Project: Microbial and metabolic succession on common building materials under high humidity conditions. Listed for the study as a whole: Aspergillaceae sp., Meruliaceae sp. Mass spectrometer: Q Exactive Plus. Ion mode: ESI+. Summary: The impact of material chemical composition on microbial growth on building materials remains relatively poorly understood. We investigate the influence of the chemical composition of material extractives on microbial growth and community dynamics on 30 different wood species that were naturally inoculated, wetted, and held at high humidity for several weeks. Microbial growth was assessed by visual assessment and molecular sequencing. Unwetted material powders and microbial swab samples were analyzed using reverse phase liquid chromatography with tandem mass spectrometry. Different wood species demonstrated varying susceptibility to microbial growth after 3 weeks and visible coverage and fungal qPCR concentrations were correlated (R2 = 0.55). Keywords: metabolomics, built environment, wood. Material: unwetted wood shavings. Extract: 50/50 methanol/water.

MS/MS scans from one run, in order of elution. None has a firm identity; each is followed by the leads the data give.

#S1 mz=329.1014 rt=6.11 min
DOMINANT [> 30 %]:
153.0180 [C7H5O4+] 98.9839 75.0259
INTERMEDIATE [5–30 %]:
177.0542 [C10H9O3+] 163.0387 [C9H7O3+] 91.0540 [C7H7+] 269.0806 [C16H13O4+] 154.0212
MINOR [≤ 5 %]:
117.0731 283.0959
Assignment: Ion C18H17O6+, likely [M+H]+ of C18H16O6; structure open.

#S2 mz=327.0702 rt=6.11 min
DOMINANT [> 30 %]:
153.0180 [C7H5O4+] 98.9840
INTERMEDIATE [5–30 %]:
75.0259 95.0490 [C6H7O+] 171.0291 [C7H7O5+]
MINOR [≤ 5 %]:
127.0385 [C6H7O3+] 154.0213 139.0393 163.0746
Assignment: Composition C14H15O9+; not identified further.
Candidates, with the chance of each: Theogallin, O=C(OC1CC(O)(C(=O)O)CC(O)C1O)c1cc(O)c(O)c(O)c1 as [M+H-H2O]+: 30%; 5-Galloylshikimic acid, O=C(O)C1=CC(O)C(O)C(OC(=O)c2cc(O)c(O)c(O)c2)C1 as [M+H]+: 18%; O=C(O)C1=CC(O)C(OC(=O)c2cc(O)c(O)c(O)c2)C(O)C1 as [M+H]+: 6%; 4-O-Galloylquinic acid, O=C(OC1C(O)CC(O)(C(=O)O)CC1O)c1cc(O)c(O)c(O)c1 as [M+H-H2O]+: 5%; O=C(OC1(C(=O)O)CC(O)C(O)C(O)C1)c1cc(O)c(O)c(O)c1 as [M+H-H2O]+: 4%; other: 37%

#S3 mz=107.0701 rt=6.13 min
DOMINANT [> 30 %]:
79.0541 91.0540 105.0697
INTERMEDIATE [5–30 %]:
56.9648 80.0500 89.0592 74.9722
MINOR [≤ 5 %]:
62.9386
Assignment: Composition C4H11O3+; not identified further. Some main peaks are unassigned, so the spectrum may be mixed.

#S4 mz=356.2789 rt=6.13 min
DOMINANT [> 30 %]:
161.0958 [C11H13O+] 249.1844 177.0905 [C11H13O2+] 176.1194 [C12H16O+•] 153.0180
INTERMEDIATE [5–30 %]:
118.0776 [C9H10+•] 250.1883 160.1245
MINOR [≤ 5 %]:
162.0996 73.0466
Assignment: Tentatively 1,4-bis(2-tert-butylperoxypropan-2-yl)benzene, CC(C)(C)OOC(C)(C)c1ccc(C(C)(C)OOC(C)(C)C)cc1 (C20H34O4, [M+NH4]+).
Candidates for C20H34O4 [M+NH4]+, with the chance of each: 1,4-bis(2-tert-butylperoxypropan-2-yl)benzene, CC(C)(C)OOC(C)(C)c1ccc(C(C)(C)OOC(C)(C)C)cc1: 56%; other: 44%

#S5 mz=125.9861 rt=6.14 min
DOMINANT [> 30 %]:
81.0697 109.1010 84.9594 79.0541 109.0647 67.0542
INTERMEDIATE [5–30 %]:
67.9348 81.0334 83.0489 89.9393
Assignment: Formula: undetermined. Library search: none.

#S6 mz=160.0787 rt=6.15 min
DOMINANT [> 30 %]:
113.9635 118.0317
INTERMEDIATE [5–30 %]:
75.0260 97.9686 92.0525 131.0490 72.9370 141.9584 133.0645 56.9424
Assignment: Precursor loses C3H6 to 118.0317. Formula: undetermined. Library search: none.

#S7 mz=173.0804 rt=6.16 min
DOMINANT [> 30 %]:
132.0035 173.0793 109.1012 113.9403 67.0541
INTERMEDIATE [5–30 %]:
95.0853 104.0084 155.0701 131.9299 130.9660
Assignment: Best ion formula, uncertain: C8H13O4+. The call may need more than this one scan. Some main peaks are unassigned, so the spectrum may be mixed.

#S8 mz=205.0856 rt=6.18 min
DOMINANT [> 30 %]:
149.0231 [C8H5O3+]
INTERMEDIATE [5–30 %]:
163.9395 145.9294 128.9506 57.0700 [C4H9+] 141.9588
MINOR [≤ 5 %]:
96.9608 87.0440 [C4H7O2+] 105.9348 73.9448
Assignment: Tentatively Monobutyl phthalate, CCCCOC(=O)c1ccccc1C(=O)O (C12H14O4, [M+H-H2O]+).
Candidates for C12H14O4 [M+H-H2O]+, with the chance of each: Monobutyl phthalate, CCCCOC(=O)c1ccccc1C(=O)O: 59%; other: 41%

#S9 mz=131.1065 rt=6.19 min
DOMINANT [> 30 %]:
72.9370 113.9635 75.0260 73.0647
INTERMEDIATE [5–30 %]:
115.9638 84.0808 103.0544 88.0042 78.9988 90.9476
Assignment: Low-mass fragments fit 84.0808 C5H10N+, 73.0647 C4H9O+. Possible markers: 84.0808 (lysine or pipecolate immonium). Formula: undetermined. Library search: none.

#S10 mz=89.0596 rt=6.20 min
DOMINANT [> 30 %]:
61.0285 [C2H5O2+]
INTERMEDIATE [5–30 %]:
72.0442 56.9649 89.0592 [C4H9O2+ (precursor)] 70.0650 72.0806
Assignment: Likely Ethyl acetate, CCOC(C)=O (C4H8O2, [M+H]+).
Candidates for C4H8O2 [M+H]+, with the chance of each: Ethyl acetate, CCOC(C)=O: 73%; other: 27%

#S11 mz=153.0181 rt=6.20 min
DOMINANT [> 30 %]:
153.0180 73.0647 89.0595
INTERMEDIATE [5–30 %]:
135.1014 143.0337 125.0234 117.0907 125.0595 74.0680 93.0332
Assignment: Best ion formula, uncertain: C7H5O4+. Possibly formed in the source. Some main peaks are unassigned, so the spectrum may be mixed.

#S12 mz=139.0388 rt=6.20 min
DOMINANT [> 30 %]:
111.0439 [C6H7O2+] 93.0334 [C6H5O+] 65.0387 [C5H5+] 139.0387 [C7H7O3+ (precursor)]
INTERMEDIATE [5–30 %]:
56.9650 98.9613 83.0490 [C5H7O+] 121.1012 93.0699 112.0473
Assignment: Tentatively 3,4-Dihydroxybenzaldehyde, O=Cc1ccc(O)c(O)c1 (C7H6O3, [M+H]+).
Candidates for C7H6O3 [M+H]+, with the chance of each: 3,4-Dihydroxybenzaldehyde, O=Cc1ccc(O)c(O)c1: 60%; 2,3-Dihydroxybenzaldehyde, O=Cc1cccc(O)c1O: 6%; 2,5-Dihydroxybenzaldehyde, O=Cc1cc(O)ccc1O: 4%; other: 30%

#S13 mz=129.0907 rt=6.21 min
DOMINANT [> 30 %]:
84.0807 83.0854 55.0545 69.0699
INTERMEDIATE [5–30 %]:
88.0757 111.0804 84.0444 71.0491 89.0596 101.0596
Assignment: Precursor loses H2O to 111.0804, C2H4 to 101.0596, CH2O2 to 83.0854, C2H4O2 to 69.0699. Low-mass fragments fit 111.0804 C7H11O+, 101.0596 C5H9O2+, 89.0596 C4H9O2+, 88.0757 C4H10NO+, 84.0807 C5H10N+, 84.0444 C4H6NO+, 83.0854 C6H11+, 71.0491 C4H7O+, 69.0699 C5H9+, 55.0545 C4H7+. Possible markers: 89.0596 (polyethylene glycol unit), 84.0807 (lysine or pipecolate immonium), 84.0444 (glutamate or glutamine fragment). Formula: undetermined. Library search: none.

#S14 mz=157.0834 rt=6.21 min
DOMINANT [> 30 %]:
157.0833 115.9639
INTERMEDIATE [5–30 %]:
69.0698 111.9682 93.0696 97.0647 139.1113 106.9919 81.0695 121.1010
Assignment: Composition C6H14NaO3+; not identified further. Another ion of the same compound would help confirm this.

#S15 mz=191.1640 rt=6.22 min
DOMINANT [> 30 %]:
59.0493 [C3H7O+]
INTERMEDIATE [5–30 %]:
105.9627 57.0701 [C4H9+] 101.0595 [C5H9O2+] 149.9526 73.0646 [C4H9O+] 174.0547
MINOR [≤ 5 %]:
154.9662 113.9404 119.0485
Assignment: Ion C10H23O3+, likely [M+H]+ of C10H22O3; structure open.
Candidates for C10H22O3 [M+H]+, with the chance of each: 1-(1-butoxypropan-2-yloxy)propan-2-ol, CCCCOCC(C)OCC(C)O: 18%; 2-(2-butoxypropoxy)propan-1-ol, CCCCOC(C)COC(C)CO: 5%; other: 77%

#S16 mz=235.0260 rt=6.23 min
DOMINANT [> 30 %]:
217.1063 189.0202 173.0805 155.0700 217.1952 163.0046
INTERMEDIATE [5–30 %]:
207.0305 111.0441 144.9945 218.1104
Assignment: Precursor loses CO to 207.0305, CH2O2 to 189.0202, SO3 to 155.0700. Low-mass fragments fit 155.0700 C8H11O3+, 111.0441 C6H7O2+. Formula: undetermined. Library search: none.

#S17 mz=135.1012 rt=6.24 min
DOMINANT [> 30 %]:
73.0647 [C4H9O+]
INTERMEDIATE [5–30 %]:
89.0595 [C4H9O2+]
MINOR [≤ 5 %]:
118.0317 74.0678 117.0908
Assignment: Likely 2-(2-Ethoxyethoxy)ethanol, CCOCCOCCO (C6H14O3, [M+H]+).
Candidates for C6H14O3 [M+H]+, with the chance of each: 2-(2-Ethoxyethoxy)ethanol, CCOCCOCCO: 80%; other: 20%

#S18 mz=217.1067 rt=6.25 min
DOMINANT [> 30 %]:
155.0700 [C8H11O3+] 173.0806 [C8H13O4+] 217.1064 [C10H17O5+ (precursor)] 111.0439 [C6H7O2+]
INTERMEDIATE [5–30 %]:
83.0490 [C5H7O+] 69.0699 [C5H9+] 181.0852 [C10H13O3+] 111.1166 [C8H15+] 101.0596 [C5H9O2+] 199.0957 [C10H15O4+]
Assignment: Tentatively Lactone G (AA-DEG), O=C1CCCCC(=O)OCCOCCO1 (C10H16O5, [M+H]+).
Candidates for C10H16O5 [M+H]+, with the chance of each: Lactone G (AA-DEG), O=C1CCCCC(=O)OCCOCCO1: 61%; other: 39%

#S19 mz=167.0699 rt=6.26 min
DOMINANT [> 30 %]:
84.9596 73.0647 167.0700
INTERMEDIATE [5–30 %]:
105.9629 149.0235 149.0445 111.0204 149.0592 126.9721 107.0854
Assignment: Ion C9H11O3+, likely [M+H]+ of C9H10O3; structure open. Some main peaks are unassigned, so the spectrum may be mixed.

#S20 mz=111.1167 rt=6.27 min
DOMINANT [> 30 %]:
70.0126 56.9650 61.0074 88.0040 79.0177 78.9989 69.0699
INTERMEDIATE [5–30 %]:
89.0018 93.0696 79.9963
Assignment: Best ion formula, uncertain: C8H15+. Possibly formed in the source. Some main peaks are unassigned, so the spectrum may be mixed.

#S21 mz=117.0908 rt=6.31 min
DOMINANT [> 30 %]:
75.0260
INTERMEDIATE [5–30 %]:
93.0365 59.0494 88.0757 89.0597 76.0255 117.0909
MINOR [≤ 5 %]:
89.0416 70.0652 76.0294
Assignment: Composition C6H13O2+; not identified further. This scan alone may not settle the call. Some main peaks are unassigned, so the spectrum may be mixed.

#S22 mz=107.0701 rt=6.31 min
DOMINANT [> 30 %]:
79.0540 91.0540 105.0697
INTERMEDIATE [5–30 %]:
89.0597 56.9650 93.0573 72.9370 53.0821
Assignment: Composition C4H11O3+; not identified further. Some main peaks are unassigned, so the spectrum may be mixed.

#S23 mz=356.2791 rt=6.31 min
DOMINANT [> 30 %]:
161.0959 [C11H13O+] 249.1844 177.0907 [C11H13O2+] 176.1193 [C12H16O+•]
INTERMEDIATE [5–30 %]:
153.0179 118.0773 [C9H10+•] 160.1243
MINOR [≤ 5 %]:
73.0467 159.0799 [C11H11O+] 175.1118
Assignment: Tentatively 1,4-bis(2-tert-butylperoxypropan-2-yl)benzene, CC(C)(C)OOC(C)(C)c1ccc(C(C)(C)OOC(C)(C)C)cc1 (C20H34O4, [M+NH4]+).
Candidates for C20H34O4 [M+NH4]+, with the chance of each: 1,4-bis(2-tert-butylperoxypropan-2-yl)benzene, CC(C)(C)OOC(C)(C)c1ccc(C(C)(C)OOC(C)(C)C)cc1: 56%; other: 44%

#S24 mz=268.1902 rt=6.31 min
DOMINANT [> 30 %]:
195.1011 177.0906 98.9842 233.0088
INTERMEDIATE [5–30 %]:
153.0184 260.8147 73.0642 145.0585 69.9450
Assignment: Composition C15H26NO3+; not identified further. Some main peaks are unassigned, so the spectrum may be mixed.

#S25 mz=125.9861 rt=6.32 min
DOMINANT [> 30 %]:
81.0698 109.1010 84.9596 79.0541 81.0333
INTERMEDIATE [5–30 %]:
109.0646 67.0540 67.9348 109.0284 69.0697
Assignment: Formula: undetermined. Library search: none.

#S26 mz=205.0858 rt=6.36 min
DOMINANT [> 30 %]:
149.0232 [C8H5O3+]
INTERMEDIATE [5–30 %]:
163.9402 145.9293 96.9609 57.0700 [C4H9+] 128.9503 81.0696 [C6H9+] 141.9585 73.9448
MINOR [≤ 5 %]:
87.0440 [C4H7O2+]
Assignment: Tentatively Monobutyl phthalate, CCCCOC(=O)c1ccccc1C(=O)O (C12H14O4, [M+H-H2O]+).
Candidates for C12H14O4 [M+H-H2O]+, with the chance of each: Monobutyl phthalate, CCCCOC(=O)c1ccccc1C(=O)O: 59%; other: 41%

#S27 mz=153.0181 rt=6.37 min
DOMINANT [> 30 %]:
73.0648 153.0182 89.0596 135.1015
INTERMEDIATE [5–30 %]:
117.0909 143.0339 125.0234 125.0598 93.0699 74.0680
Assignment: Best ion formula, uncertain: C7H5O4+. Some main peaks are unassigned, so the spectrum may be mixed.

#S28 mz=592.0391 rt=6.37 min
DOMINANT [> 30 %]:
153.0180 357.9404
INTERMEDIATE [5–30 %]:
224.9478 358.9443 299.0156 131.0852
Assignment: Low-mass fragments fit 131.0852 C10H11+. Formula candidates: C18H19NNaO20+ (score 0.10, explains 100%). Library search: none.

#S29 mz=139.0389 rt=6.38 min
DOMINANT [> 30 %]:
111.0440 [C6H7O2+] 93.0335 [C6H5O+] 65.0387 [C5H5+] 139.0389 [C7H7O3+ (precursor)]
INTERMEDIATE [5–30 %]:
56.9650 83.0490 [C5H7O+] 98.9614 93.0697 84.9595
MINOR [≤ 5 %]:
112.0474
Assignment: Tentatively 3,4-Dihydroxybenzaldehyde, O=Cc1ccc(O)c(O)c1 (C7H6O3, [M+H]+).
Candidates for C7H6O3 [M+H]+, with the chance of each: 3,4-Dihydroxybenzaldehyde, O=Cc1ccc(O)c(O)c1: 60%; 2,3-Dihydroxybenzaldehyde, O=Cc1cccc(O)c1O: 6%; 2,5-Dihydroxybenzaldehyde, O=Cc1cc(O)ccc1O: 4%; other: 30%

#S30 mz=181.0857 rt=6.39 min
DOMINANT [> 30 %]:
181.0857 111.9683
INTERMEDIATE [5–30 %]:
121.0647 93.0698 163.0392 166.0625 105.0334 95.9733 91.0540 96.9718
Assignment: Composition C10H13O3+; not identified further.
